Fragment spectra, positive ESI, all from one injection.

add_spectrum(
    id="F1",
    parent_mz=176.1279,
    peak_list={70.0627: 3, 85.0284: (41, "C4H5O2+"), 99.0444: (9, "C5H7O2+"), 102.0911: (20, "C5H12NO+"), 117.0540: (100, "C5H9O3+"), 118.0562: 8, 118.9213: 4, 172.9544: 4, 176.1276: (35, "precursor")}
)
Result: Likely formula C8H18NO3 ([M]+, ion C8H18NO3+). Confidence 0.80. Eluted at 15 s.
Possible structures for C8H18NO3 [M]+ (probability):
- 49% [(2R)-2-hydroxy-4-methoxy-4-oxobutyl]-trimethylazanium, COC(=O)CC(O)C[N+](C)(C)C
- 51% other

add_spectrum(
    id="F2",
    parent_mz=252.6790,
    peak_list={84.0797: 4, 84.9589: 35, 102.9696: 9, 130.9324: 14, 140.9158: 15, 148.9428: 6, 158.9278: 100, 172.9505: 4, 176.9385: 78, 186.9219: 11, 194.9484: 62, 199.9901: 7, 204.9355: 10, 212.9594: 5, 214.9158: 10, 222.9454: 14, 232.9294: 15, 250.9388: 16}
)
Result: Likely inorganic or metal-containing ion. Confidence 0.65. Eluted at 13 s.

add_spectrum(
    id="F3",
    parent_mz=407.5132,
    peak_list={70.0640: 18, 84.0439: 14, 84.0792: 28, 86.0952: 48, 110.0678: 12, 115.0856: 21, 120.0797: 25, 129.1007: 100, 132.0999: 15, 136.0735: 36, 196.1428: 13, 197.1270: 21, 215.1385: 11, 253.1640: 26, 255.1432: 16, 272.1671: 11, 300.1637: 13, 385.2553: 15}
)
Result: Fragments with one fitting formula: 115.0856 C5H11N2O+, 84.0439 C4H6NO+. No confident formula. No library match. Eluted at 197 s.

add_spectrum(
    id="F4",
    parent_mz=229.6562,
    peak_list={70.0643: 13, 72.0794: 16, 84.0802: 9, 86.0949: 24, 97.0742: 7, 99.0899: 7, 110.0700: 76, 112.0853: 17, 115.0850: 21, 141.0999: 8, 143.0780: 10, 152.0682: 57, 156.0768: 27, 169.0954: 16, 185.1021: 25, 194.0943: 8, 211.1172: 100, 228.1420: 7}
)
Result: No confident formula. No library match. Eluted at 78 s.

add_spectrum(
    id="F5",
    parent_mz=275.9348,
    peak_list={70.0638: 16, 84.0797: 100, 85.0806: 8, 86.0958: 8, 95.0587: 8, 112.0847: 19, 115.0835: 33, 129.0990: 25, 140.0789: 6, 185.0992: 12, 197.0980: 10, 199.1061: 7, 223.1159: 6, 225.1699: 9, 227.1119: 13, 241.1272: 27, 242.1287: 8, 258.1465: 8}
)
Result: No confident formula. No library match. Eluted at 95 s.

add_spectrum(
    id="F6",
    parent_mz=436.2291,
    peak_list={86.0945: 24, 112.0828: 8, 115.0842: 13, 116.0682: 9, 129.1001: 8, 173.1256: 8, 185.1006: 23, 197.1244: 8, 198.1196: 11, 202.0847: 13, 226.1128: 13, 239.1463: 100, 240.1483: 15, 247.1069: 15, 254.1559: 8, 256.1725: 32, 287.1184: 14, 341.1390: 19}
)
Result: No confident formula. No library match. Eluted at 135 s.

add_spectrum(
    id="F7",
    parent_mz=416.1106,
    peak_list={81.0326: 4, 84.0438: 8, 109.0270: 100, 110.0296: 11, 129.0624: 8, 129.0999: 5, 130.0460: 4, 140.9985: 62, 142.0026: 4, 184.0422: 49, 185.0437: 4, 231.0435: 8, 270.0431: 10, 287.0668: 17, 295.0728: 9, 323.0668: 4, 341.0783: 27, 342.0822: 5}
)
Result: Losses from the precursor: C5H7NO3 to 287.0668. Fragments with one fitting formula: 84.0438 C4H6NO+. No confident formula. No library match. Eluted at 53 s.

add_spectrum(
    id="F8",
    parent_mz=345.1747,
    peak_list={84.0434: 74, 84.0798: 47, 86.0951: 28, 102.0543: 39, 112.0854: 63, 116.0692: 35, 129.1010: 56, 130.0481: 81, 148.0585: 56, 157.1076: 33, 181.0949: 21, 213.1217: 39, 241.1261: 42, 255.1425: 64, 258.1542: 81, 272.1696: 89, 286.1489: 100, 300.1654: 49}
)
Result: Fragments with one fitting formula: 157.1076 C6H13N4O+, 102.0543 C4H8NO2+, 84.0798 C5H10N+. Possible markers: 84.0798 (lysine or pipecolate immonium). No confident formula. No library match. Eluted at 77 s.

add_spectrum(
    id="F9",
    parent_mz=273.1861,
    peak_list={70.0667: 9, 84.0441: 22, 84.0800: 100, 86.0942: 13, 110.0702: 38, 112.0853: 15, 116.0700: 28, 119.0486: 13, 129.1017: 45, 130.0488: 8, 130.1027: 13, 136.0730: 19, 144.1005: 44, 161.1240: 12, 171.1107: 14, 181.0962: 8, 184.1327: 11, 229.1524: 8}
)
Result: No confident formula. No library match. Eluted at 27 s.

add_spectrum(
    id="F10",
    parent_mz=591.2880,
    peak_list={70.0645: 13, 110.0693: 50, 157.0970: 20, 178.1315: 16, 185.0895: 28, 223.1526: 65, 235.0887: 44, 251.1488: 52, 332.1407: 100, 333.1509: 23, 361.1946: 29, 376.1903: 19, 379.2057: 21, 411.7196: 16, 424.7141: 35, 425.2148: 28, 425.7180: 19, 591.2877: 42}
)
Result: Fragments with one fitting formula: 157.0970 C7H13N2O2+, 70.0645 C4H8N+. No confident formula. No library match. Eluted at 99 s.

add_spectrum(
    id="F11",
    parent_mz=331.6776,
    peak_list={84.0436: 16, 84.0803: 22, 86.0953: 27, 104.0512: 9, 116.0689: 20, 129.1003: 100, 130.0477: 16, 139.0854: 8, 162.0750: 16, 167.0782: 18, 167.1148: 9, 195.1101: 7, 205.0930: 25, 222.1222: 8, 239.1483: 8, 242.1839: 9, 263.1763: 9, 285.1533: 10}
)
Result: Fragments with one fitting formula: 84.0803 C5H10N+, 84.0436 C4H6NO+. Possible markers: 84.0803 (lysine or pipecolate immonium), 84.0436 (glutamate or glutamine fragment). No confident formula. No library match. Eluted at 100 s.

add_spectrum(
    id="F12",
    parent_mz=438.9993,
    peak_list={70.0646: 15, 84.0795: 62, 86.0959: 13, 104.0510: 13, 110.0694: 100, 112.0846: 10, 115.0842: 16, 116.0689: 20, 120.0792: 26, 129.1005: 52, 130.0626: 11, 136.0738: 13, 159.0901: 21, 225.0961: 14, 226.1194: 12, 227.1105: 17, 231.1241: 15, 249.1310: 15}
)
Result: Fragments with one fitting formula: 86.0959 C5H12N+, 70.0646 C4H8N+. No confident formula. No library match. Eluted at 177 s.

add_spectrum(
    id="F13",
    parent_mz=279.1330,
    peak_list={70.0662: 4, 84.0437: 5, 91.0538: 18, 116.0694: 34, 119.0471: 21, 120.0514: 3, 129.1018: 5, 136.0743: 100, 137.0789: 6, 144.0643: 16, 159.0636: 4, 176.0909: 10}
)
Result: Ion formula probably C12H20N2NaO4+. Another ion of the same compound would help confirm this. Eluted at 44 s.

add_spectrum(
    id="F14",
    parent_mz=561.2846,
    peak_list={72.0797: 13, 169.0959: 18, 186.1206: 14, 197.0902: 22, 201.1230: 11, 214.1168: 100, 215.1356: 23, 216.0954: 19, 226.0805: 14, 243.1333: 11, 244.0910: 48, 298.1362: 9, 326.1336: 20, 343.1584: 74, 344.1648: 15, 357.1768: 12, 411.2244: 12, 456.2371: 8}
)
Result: No confident formula. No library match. Eluted at 72 s.

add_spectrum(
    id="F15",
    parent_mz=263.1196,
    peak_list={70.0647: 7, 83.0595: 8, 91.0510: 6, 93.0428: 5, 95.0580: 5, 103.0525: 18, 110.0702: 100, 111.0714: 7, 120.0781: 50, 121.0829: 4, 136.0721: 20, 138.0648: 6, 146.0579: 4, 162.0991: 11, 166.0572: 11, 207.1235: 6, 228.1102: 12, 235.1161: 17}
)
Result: Fragments with one fitting formula: 83.0595 C4H7N2+, 70.0647 C4H8N+. No confident formula. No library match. Eluted at 108 s.

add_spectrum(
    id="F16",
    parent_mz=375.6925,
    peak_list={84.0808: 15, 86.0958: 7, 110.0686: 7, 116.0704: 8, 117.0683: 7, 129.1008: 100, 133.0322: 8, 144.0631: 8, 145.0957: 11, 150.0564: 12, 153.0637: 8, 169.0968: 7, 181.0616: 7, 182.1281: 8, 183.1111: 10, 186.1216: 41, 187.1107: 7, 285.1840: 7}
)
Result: Fragments with one fitting formula: 116.0704 C5H10NO2+, 86.0958 C5H12N+, 84.0808 C5H10N+. No confident formula. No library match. Eluted at 55 s.

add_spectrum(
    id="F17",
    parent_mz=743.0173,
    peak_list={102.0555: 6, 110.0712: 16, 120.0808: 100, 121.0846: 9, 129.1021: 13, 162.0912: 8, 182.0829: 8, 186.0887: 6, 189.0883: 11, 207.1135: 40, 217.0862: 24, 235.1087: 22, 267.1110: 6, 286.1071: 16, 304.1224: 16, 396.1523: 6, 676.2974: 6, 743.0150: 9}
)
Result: Fragments with one fitting formula: 102.0555 C4H8NO2+. No confident formula. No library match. Eluted at 186 s.

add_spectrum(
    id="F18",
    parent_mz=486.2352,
    peak_list={84.0787: 20, 86.0940: 13, 119.0461: (8, "C6H8NaO+"), 120.0777: 45, 123.0407: 11, 129.0988: 100, 130.1017: 8, 136.0720: (66, "C3H10N3O3+"), 137.0749: 7, 165.0506: (42, "C4H9N2O5+"), 176.1035: 12, 182.0767: (31, "C4H12N3O5+"), 216.1300: 7, 221.1235: (10, "C7H17N4O4+"), 226.1499: (13, "C6H20N5O4+"), 230.1443: 10, 301.1080: (7, "C17H17O5+"), 429.1995: (16, "C21H30N2NaO6+")}
)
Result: Ion formula probably C22H33N5NaO6+. Another ion of the same compound would help confirm this. Confidence 0.58. Eluted at 174 s.

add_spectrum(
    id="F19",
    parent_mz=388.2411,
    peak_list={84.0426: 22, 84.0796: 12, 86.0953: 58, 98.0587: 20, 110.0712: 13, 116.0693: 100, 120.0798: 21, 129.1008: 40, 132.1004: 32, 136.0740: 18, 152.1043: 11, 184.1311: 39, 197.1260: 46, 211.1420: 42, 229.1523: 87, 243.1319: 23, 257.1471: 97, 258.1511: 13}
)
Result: Fragments with one fitting formula: 110.0712 C5H8N3+. No confident formula. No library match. Eluted at 197 s.

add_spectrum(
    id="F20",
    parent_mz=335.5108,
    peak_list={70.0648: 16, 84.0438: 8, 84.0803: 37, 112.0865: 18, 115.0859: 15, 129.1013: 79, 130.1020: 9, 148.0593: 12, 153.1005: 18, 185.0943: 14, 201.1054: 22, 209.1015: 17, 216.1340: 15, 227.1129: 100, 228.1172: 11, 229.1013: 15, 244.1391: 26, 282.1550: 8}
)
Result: Fragments with one fitting formula: 115.0859 C5H11N2O+, 112.0865 C5H10N3+, 84.0803 C5H10N+, 84.0438 C4H6NO+, 70.0648 C4H8N+. Possible markers: 84.0803 (lysine or pipecolate immonium), 70.0648 (proline immonium). No confident formula. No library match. Eluted at 41 s.

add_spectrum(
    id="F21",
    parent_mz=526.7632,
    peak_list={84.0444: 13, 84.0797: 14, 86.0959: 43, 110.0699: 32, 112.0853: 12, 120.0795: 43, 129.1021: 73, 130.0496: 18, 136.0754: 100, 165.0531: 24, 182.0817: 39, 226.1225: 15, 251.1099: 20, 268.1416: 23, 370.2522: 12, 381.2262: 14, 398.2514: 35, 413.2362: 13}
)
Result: Fragments with one fitting formula: 130.0496 C5H8NO3+, 86.0959 C5H12N+, 84.0444 C4H6NO+. Possible markers: 86.0959 (leucine or isoleucine immonium). No confident formula. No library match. Eluted at 181 s.

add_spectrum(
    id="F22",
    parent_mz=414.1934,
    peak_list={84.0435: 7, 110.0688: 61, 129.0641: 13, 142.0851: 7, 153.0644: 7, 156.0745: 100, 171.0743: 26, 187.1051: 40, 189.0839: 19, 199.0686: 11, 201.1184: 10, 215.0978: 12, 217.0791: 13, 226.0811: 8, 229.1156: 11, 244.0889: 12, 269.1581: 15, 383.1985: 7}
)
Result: Fragments with one fitting formula: 84.0435 C4H6NO+. No confident formula. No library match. Eluted at 123 s.

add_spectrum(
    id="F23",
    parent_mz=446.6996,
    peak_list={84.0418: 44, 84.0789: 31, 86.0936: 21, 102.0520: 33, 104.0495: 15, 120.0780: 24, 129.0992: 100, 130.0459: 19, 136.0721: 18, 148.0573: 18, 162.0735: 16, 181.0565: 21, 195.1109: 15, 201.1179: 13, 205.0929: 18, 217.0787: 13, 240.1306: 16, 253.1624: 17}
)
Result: Fragments with one fitting formula: 104.0495 C7H6N+. No confident formula. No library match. Eluted at 145 s.

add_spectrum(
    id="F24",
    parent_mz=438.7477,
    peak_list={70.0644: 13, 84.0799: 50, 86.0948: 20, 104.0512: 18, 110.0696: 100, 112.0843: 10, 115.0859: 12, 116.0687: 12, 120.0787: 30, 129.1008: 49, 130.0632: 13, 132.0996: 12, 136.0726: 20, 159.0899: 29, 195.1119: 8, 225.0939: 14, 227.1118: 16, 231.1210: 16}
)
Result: Fragments with one fitting formula: 115.0859 C5H11N2O+, 84.0799 C5H10N+, 70.0644 C4H8N+. Possible markers: 84.0799 (lysine or pipecolate immonium). No confident formula. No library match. Eluted at 176 s.

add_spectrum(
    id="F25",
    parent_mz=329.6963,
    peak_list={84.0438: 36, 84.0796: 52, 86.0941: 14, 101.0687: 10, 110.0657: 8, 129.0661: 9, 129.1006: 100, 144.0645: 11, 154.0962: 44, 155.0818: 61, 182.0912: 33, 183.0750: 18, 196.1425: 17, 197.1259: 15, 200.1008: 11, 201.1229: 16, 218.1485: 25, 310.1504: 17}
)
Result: Fragments with one fitting formula: 84.0438 C4H6NO+. Possible markers: 84.0438 (glutamate or glutamine fragment). No confident formula. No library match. Eluted at 54 s.

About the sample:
Sample origin: Mus musculus
Mass spectrometer: impact
Preparation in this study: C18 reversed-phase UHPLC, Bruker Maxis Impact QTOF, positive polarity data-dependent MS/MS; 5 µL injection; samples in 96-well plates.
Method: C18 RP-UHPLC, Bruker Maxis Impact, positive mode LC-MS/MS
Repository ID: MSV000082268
